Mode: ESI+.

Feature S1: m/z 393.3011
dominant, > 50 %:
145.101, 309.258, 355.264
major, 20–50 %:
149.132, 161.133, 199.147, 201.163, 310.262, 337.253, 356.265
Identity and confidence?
[M+H]+ of C24H40O4; a weak lead is Deoxycholic acid, CC(CCC(=O)O)C1CCC2C3CCC4CC(O)CCC4(C)C3CC(O)C12C or something close to it. (p = 0.57). Elutes at 466 s.
Ranked candidates for C24H40O4 [M+H]+: Deoxycholic acid, CC(CCC(=O)O)C1CCC2C3CCC4CC(O)CCC4(C)C3CC(O)C12C 16%; Isodeoxycholic acid, CC(CCC(=O)O)C1CCC2C3C(O)CC4CCCCC4(C)C3CC(O)C12C 4%; other 80%
Peaks: 309.258 C23H33+; 201.163 C15H21+; 199.147 C15H19+; 161.133 C12H17+; 149.132 C11H17+; 145.101 C11H13+

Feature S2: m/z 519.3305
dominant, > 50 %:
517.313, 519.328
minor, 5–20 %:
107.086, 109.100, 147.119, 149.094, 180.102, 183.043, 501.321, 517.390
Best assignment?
Precursor loses H2O to 501.321. Small ions: 107.086 C8H11+. Formula: undetermined. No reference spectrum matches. Elutes at 486 s.

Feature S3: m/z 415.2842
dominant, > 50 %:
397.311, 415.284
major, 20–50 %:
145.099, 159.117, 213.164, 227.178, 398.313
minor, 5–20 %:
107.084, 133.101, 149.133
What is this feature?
The ion is C24H40NaO4+. (p = 1.00). Elutes at 512 s.
Peaks: 415.284 precursor; 213.164 C16H21+; 159.117 C12H15+; 149.133 C11H17+; 133.101 C10H13+; 107.084 C8H11+

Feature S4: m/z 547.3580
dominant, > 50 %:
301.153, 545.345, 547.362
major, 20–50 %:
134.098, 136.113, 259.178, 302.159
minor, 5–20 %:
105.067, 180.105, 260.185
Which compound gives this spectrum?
Small ions: 136.113 C9H14N+. Formula: undetermined. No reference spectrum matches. Elutes at 514 s.

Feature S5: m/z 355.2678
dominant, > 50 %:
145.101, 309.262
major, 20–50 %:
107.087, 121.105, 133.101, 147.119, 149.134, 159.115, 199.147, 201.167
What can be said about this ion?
Precursor loses CH2O2 to 309.262. Candidate ion formulas, none certain: C21H39O2S+ (score 0.57, explains 63%). Assuming C21H39O2S+: main product ions: 309.262 C20H37S+, 201.167 C12H25S+, 159.115 C12H15+, 147.119 C8H19S+, 145.101 C11H13+, 133.101 C10H13+. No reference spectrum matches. Elutes at 478 s.

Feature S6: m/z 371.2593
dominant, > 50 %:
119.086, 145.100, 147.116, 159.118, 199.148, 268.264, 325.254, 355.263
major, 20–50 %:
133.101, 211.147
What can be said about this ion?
[M+H-H2O]+ of C24H36O4; a weak lead is 3,12-Diketocholanic acid, CC(CCC(=O)O)C1CCC2C3CCC4CC(=O)CCC4(C)C3CC(=O)C12C or something close to it. (p = 0.51). Elutes at 485 s.
Ranked candidates for C24H36O4 [M+H-H2O]+: 3,12-Diketocholanic acid, CC(CCC(=O)O)C1CCC2C3CCC4CC(=O)CCC4(C)C3CC(=O)C12C 40%; 3,6-Diketocholanic acid, CC(CCC(=O)O)C1CCC2C3CC(=O)C4CC(=O)CCC4(C)C3CCC12C 6%; 3,7-Diketocholanic acid, CC(CCC(=O)O)C1CCC2C3C(=O)CC4CC(=O)CCC4(C)C3CCC12C 4%; 3beta-Hydroxy-19-oxochol-5-en-24-oic Acid, CC(CCC(=O)O)C1CCC2C3CC=C4CC(O)CCC4(C=O)C3CCC12C 3%; other 47%
Peaks: 325.254 C23H33O+; 211.147 C16H19+; 199.148 C15H19+; 147.116 C11H15+; 145.100 C11H13+; 133.101 C10H13+; 119.086 C9H11+

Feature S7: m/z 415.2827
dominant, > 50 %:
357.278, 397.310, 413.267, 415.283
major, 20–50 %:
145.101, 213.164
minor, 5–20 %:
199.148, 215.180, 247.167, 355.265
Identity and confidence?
The ion is C24H40NaO4+. (p = 1.00). Elutes at 506 s.
Peaks: 415.283 precursor; 355.265 C24H35O2+; 247.167 C14H24NaO2+; 215.180 C16H23+; 213.164 C16H21+; 199.148 C15H19+; 145.101 C11H13+

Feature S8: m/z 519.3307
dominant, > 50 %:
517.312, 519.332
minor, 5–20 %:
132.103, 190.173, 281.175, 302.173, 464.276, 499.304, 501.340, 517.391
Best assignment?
Small ions: 132.103 C6H14NO2+. Formula: undetermined. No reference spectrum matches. Elutes at 484 s.

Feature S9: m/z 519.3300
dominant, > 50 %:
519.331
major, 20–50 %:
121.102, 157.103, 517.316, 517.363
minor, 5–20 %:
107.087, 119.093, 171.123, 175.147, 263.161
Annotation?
Formula: undetermined. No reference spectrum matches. Elutes at 522 s.

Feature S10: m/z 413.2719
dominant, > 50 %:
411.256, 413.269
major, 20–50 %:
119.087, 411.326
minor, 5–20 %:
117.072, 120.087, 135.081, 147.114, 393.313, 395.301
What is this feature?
Small ions: 135.081 C9H11O+. Formula: undetermined. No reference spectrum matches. Elutes at 481 s.

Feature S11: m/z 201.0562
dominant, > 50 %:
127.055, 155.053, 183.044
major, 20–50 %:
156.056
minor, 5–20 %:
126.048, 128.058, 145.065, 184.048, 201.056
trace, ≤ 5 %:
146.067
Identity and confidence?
Ion C12H9O3+, likely [M+H]+ of C12H8O3; structure open. (p = 0.81). Elutes at 482 s.
Peaks: 201.056 precursor; 183.044 C12H7O2+; 145.065 C10H9O+; 127.055 C10H7+

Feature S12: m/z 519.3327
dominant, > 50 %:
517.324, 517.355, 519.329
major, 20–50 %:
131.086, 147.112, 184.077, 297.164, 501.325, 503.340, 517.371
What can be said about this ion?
Small ions: 147.112 C6H15N2O2+, 131.086 C10H11+. Formula: undetermined. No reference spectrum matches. Elutes at 519 s.

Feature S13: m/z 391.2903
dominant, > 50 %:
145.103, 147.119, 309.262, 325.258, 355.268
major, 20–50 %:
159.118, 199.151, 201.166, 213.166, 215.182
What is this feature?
Precursor loses 2 H2O to 355.268. Formula: undetermined. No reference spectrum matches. Elutes at 477 s.

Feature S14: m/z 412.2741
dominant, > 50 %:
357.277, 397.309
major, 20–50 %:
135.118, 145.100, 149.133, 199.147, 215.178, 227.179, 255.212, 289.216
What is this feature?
Small ions: 149.133 C11H17+, 135.118 C10H15+. Formula: undetermined. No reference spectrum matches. Elutes at 511 s.

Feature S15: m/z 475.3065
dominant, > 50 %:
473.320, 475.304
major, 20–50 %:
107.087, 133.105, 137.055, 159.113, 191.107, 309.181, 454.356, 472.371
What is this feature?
The ion is C28H43O6+. A better scan would help confirm this. Some main peaks are unassigned, so the spectrum may be mixed. Elutes at 522 s.

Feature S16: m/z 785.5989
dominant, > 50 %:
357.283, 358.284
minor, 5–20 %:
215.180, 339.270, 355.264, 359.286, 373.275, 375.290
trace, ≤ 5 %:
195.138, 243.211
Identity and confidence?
The ion is C48H81O8+. Some main peaks are unassigned, so the spectrum may be mixed. Elutes at 504 s.

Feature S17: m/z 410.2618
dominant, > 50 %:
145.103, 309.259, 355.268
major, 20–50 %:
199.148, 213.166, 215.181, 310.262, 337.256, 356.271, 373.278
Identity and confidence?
Formula: undetermined. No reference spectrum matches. Elutes at 472 s.

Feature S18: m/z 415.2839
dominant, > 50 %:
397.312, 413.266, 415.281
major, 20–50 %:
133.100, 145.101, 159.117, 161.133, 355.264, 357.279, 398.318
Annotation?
The ion is C24H40NaO4+. Class: Steroids and steroid derivatives. (p = 1.00). Elutes at 507 s.
Peaks: 415.281 precursor; 355.264 C24H35O2+; 161.133 C12H17+; 159.117 C12H15+; 145.101 C11H13+

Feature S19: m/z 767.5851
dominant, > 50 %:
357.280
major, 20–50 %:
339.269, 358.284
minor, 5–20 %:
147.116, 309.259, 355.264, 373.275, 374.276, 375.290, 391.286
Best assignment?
[M+H]+ of C48H78O7; a weak lead is CC(CCC(=O)OC1CCC2(C)C(CCC3C2CC(O)C2(C)C(C(C)CCC(=O)O)CCC32)C1)C1CCC2C3CCC4CC(O)CCC4(C)C3CC(O)C12C or something close to it. (p = 0.52). Elutes at 466 s.
Ranked candidates for C48H78O7 [M+H]+: CC(CCC(=O)OC1CCC2(C)C(C1)CC(O)C1C2CCC2(C)C(C(C)CCC(=O)O)CCC12)C1CCC2C3C(O)CC4CC(O)CCC4(C)C3CCC12C 12%; CC(CCC(=O)OC1CCC2(C)C(CCC3C2CC(O)C2(C)C(C(C)CCC(=O)O)CCC32)C1)C1CCC2C3CCC4CC(O)CCC4(C)C3CC(O)C12C 8%; CC(CCC(=O)O)C1CCC2C3C(O)CC4CC(OC(=O)CCC(C)C5CCC6C7CCC8CC(O)CCC8(C)C7CC(O)C56C)CCC4(C)C3CCC12C 3%; CC(CCC(=O)OC1CCC2(C)C(C1)CC(O)C1C2CCC2(C)C(C(C)CCC(=O)O)CCC12)C1CCC2C3CC(O)C4CC(O)CCC4(C)C3CCC12C 3%; CC(CCC(=O)OC1CC2CC(O)CCC2(C)C2CCC3(C)C(C(C)CCC(=O)O)CCC3C12)C1CCC2C3C(O)CC4CC(O)CCC4(C)C3CCC12C 3%; other 71%
Peaks: 391.286 C24H39O4+; 375.290 C24H39O3+; 373.275 C24H37O3+; 357.280 C24H37O2+; 355.264 C24H35O2+; 339.269 C24H35O+; 309.259 C23H33+; 147.116 C11H15+

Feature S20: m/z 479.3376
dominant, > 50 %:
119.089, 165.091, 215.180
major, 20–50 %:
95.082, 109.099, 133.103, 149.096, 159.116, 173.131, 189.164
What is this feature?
Best ion formula, uncertain: C28H47O6+. (p = 0.76). Elutes at 490 s.
Peaks: 215.180 C16H23+; 189.164 C14H21+; 173.131 C13H17+; 165.091 C10H13O2+; 159.116 C12H15+; 149.096 C10H13O+

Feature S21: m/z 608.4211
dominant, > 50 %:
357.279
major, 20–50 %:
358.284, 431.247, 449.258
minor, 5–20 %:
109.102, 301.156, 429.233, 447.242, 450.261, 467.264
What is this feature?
Small ions: 109.102 C8H13+. Formula: undetermined. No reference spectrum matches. Elutes at 509 s.

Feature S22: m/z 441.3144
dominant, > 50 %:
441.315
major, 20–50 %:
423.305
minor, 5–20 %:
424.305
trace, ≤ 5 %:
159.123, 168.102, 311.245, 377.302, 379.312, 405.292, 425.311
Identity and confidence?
Precursor loses H2O to 423.305, 2 H2O to 405.292. Small ions: 159.123 C6H15N4O+. Formula: undetermined. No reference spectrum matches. Elutes at 453 s.

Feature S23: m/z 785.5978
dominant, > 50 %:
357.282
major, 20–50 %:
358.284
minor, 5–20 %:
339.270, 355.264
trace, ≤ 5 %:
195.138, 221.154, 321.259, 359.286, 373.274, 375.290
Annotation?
The ion is C48H81O8+. Some main peaks are unassigned, so the spectrum may be mixed. Elutes at 505 s.

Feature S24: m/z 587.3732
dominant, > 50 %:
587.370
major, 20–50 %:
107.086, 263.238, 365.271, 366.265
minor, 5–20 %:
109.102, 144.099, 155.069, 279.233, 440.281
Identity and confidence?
Small ions: 109.102 C8H13+, 107.086 C8H11+. Formula: undetermined. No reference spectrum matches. Elutes at 517 s.

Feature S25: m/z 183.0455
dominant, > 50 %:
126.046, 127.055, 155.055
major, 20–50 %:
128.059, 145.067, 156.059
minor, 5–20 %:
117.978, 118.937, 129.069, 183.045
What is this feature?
Best ion formula, uncertain: C12H7O2+. Another ion of the same compound would help confirm this. Some main peaks are unassigned, so the spectrum may be mixed. Elutes at 482 s.

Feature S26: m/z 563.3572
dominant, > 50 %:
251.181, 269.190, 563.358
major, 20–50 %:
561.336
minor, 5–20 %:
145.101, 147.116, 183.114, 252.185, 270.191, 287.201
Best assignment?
Best ion formula, uncertain: C32H51O8+. (p = 0.80). Elutes at 494 s.
Peaks: 563.358 precursor; 287.201 C19H27O2+; 269.190 C19H25O+; 251.181 C19H23+; 147.116 C11H15+; 145.101 C11H13+

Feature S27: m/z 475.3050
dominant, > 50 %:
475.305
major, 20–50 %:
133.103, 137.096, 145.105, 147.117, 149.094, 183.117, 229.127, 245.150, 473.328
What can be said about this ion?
The ion is C28H43O6+. A better scan would help confirm this. Some main peaks are unassigned, so the spectrum may be mixed. Elutes at 521 s.

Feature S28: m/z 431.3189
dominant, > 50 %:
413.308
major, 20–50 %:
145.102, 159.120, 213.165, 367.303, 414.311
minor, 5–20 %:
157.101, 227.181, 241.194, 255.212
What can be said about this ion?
The ion is C27H43O4+. Class: Steroids and steroid derivatives. (p = 1.00). Elutes at 453 s.
Peaks: 255.212 C19H27+; 241.194 C18H25+; 227.181 C17H23+; 213.165 C16H21+; 157.101 C12H13+; 145.102 C11H13+

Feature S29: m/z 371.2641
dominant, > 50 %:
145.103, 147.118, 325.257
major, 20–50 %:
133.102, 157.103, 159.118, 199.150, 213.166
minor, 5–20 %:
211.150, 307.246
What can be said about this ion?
Precursor loses CH2O2 to 325.257. Small ions: 159.118 C12H15+, 133.102 C10H13+. Formula: undetermined. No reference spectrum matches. Elutes at 477 s.

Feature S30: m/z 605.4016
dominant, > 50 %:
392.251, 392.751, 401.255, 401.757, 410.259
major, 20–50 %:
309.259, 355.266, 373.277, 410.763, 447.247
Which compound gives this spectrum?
Formula: undetermined. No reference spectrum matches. Elutes at 470 s.

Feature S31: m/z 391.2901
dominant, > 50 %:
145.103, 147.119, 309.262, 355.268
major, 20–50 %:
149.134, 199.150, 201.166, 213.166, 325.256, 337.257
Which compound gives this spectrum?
Precursor loses 2 H2O to 355.268, 3 H2O to 337.257. Formula: undetermined. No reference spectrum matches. Elutes at 480 s.

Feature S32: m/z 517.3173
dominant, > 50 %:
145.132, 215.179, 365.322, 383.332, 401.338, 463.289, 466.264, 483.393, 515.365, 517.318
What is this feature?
Formula: undetermined. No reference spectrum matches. Elutes at 457 s.

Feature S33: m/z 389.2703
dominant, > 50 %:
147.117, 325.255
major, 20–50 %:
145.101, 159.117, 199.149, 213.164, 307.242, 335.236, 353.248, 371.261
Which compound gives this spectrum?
The ion is C24H37O4+. Class: Steroids and steroid derivatives. (p = 1.00). Elutes at 484 s.
Peaks: 353.248 C24H33O2+; 335.236 C24H31O+; 307.242 C23H31+; 213.164 C16H21+; 199.149 C15H19+; 159.117 C12H15+; 147.117 C11H15+; 145.101 C11H13+

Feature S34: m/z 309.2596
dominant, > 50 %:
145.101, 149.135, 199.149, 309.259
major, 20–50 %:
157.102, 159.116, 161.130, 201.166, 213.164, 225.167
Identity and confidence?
Best ion formula, uncertain: C23H33+. Possibly formed in the source. Elutes at 469 s.

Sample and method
Organisms in the study include: Homo sapiens, Rattus norvegicus
MS platform: maXis
Preparation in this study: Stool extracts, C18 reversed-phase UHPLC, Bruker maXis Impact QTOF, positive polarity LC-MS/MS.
Material: stool
Method: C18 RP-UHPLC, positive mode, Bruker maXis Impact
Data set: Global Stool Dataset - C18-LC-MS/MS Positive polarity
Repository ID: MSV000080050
